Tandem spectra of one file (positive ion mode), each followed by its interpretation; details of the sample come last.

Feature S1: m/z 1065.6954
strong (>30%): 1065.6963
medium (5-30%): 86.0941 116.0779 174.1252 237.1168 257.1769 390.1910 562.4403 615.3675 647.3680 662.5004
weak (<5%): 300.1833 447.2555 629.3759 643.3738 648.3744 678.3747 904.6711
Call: No confident match or formula. It comes off at 182 s.

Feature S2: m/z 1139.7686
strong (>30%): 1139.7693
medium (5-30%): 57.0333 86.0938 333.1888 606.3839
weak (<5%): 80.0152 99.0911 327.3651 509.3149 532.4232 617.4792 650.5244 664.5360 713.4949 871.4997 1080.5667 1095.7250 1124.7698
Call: Small ions: 99.0911 C5H11N2+, 57.0333 C3H5O+. It comes off at 185 s.

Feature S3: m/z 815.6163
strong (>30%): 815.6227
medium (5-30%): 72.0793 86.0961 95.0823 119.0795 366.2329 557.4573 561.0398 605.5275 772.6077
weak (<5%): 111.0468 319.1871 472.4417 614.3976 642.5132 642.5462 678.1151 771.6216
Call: Precursor loses HNCO to 772.6077, CO2 to 771.6216. Small ions: 119.0795 C4H11N2O2+, 86.0961 C5H12N+, 72.0793 C4H10N+. Often a marker: 86.0961 (leucine or isoleucine immonium); isomers are possible. It comes off at 201 s.

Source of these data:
Source: Antarctic bacteria
Mass spectrometer: Agilent QTOF
Study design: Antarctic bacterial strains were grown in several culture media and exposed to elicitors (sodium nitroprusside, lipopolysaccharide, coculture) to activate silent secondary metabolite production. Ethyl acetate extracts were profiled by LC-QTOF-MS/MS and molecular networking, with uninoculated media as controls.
Medium: ISP4
Treatment: untreated control
Project: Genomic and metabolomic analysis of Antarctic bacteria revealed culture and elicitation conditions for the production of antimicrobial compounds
